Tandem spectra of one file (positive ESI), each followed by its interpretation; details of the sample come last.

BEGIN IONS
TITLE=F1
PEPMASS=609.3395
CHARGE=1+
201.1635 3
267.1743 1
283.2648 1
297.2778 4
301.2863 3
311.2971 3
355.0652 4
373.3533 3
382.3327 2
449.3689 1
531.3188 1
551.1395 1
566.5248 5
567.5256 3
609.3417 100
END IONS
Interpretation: Ion formula probably C34H50NaO8+. A better scan would help confirm this. RT = 613 s

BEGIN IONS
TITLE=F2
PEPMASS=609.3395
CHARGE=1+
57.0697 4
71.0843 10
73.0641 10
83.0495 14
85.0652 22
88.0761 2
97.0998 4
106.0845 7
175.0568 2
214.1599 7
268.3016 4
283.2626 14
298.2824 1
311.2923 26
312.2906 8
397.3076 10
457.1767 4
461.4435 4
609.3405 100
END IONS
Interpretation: Ion formula probably C34H50NaO8+. A better scan would help confirm this. RT = 613 s

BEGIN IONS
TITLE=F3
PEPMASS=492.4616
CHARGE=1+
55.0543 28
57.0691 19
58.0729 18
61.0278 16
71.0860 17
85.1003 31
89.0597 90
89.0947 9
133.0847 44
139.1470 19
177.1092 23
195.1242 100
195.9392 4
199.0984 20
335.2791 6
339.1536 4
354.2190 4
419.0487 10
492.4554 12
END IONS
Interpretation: Ion formula probably C28H62NO5+. RT = 613 s

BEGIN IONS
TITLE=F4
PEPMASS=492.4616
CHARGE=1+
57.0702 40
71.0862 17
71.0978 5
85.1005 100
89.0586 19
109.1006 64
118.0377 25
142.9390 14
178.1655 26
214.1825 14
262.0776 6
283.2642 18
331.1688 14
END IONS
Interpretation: Tentatively 2-[2-[2-(2-icosoxyethoxy)ethoxy]ethoxy]ethanol, CCCCCCCCCCCCCCCCCCCCOCCOCCOCCOCCO or a related isomer (C28H58O5, [M+NH4]+). A better scan would help confirm this. RT = 613 s.
Possible structures for C28H58O5 [M+NH4]+ (probability): 2-[2-[2-(2-icosoxyethoxy)ethoxy]ethoxy]ethanol, CCCCCCCCCCCCCCCCCCCCOCCOCCOCCOCCO (32%) | 1-[2-[2-[2-(2-butoxyethoxy)ethoxy]ethoxy]ethoxy]hexadecane, CCCCCCCCCCCCCCCCOCCOCCOCCOCCOCCCC (7%) | 1-[2-[2-[2-(2-decoxyethoxy)ethoxy]ethoxy]ethoxy]decane, CCCCCCCCCCOCCOCCOCCOCCOCCCCCCCCCC (4%) | none of these (57%)

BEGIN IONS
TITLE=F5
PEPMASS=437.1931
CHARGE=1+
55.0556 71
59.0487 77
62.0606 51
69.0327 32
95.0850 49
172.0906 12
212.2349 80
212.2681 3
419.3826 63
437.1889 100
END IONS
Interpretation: By mass alone: 95.0850 C7H11+, 62.0606 C2H8NO+, 59.0487 C3H7O+. RT = 614 s

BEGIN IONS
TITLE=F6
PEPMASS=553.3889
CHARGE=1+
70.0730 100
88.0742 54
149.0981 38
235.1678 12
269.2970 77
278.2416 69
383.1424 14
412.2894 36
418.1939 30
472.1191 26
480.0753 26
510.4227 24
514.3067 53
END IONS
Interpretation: Ion formula probably C30H58NaO5S+. A better scan would help confirm this. Much of the strong signal is not assigned to this ion. RT = 615 s

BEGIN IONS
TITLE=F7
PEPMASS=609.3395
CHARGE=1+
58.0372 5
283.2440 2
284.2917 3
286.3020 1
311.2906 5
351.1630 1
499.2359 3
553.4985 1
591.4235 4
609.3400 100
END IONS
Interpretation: Ion formula probably C34H50NaO8+. A better scan would help confirm this. RT = 615 s

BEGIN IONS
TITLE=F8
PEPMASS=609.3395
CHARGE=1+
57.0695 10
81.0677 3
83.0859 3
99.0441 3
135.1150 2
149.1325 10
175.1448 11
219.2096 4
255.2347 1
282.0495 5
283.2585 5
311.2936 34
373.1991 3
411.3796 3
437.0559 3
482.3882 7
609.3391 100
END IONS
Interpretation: Ion formula probably C34H50NaO8+. A better scan would help confirm this. RT = 616 s

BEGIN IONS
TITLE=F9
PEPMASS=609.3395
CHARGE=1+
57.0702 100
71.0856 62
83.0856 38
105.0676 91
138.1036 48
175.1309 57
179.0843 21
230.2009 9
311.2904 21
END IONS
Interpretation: Ion formula probably C34H50NaO8+. A better scan would help confirm this. RT = 616 s

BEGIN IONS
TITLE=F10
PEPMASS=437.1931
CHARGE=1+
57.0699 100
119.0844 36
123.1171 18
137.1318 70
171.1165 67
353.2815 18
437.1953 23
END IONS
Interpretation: Ion formula probably C24H30NaO6+. A better scan would help confirm this. RT = 619 s.
Possible structures for C24H30O6 [M+Na]+ (probability): CC(=O)OCC1(C)CCCC2(C)C3COC(=O)C3CC(OC(=O)c3ccccc3)C12 (9%) | CC(=O)OC1C(=O)CC(C)C23CC(CC(OC(=O)c4ccccc4)C12C)C(C)(C)O3 (9%) | CC(=O)OC1CCC(C)C23OC(C)(C)C(CC(OC(=O)c4ccccc4)C12C)C3=O (in silico) (4%) | none of these (78%)

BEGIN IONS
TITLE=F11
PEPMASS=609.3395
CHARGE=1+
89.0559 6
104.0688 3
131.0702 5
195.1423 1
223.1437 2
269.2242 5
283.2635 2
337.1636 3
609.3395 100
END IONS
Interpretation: Ion formula probably C34H50NaO8+. RT = 620 s

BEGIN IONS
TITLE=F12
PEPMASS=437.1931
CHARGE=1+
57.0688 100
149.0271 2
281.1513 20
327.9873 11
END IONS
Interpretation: Ion formula probably C24H30NaO6+. A better scan would help confirm this. RT = 622 s

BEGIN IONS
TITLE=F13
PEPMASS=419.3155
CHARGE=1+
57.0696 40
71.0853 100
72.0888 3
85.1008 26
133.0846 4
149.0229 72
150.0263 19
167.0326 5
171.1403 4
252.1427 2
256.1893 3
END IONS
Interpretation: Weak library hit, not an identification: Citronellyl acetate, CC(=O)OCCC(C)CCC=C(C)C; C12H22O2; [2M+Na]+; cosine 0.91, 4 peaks. Formula candidates: C26H43O4+ (61% of fragment height). Top candidate: [M+H]+ of C26H42O4. By mass alone: 85.1008 C6H13+, 71.0853 C5H11+, 57.0696 C4H9+. RT = 623 s

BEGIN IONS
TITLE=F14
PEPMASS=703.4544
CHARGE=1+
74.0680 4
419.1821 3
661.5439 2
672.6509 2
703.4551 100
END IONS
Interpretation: Ion formula probably C42H64NaO7+. A better scan would help confirm this. RT = 623 s

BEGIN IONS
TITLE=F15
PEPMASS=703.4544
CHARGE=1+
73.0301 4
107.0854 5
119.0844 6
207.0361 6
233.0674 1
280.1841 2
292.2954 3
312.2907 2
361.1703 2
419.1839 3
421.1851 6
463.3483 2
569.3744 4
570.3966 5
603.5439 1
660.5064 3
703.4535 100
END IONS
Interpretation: Ion formula probably C42H64NaO7+. A better scan would help confirm this. RT = 623 s

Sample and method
Organism or sample type: Tunicata
Acquired on: 6545 Q-TOF LC/MS
Preparation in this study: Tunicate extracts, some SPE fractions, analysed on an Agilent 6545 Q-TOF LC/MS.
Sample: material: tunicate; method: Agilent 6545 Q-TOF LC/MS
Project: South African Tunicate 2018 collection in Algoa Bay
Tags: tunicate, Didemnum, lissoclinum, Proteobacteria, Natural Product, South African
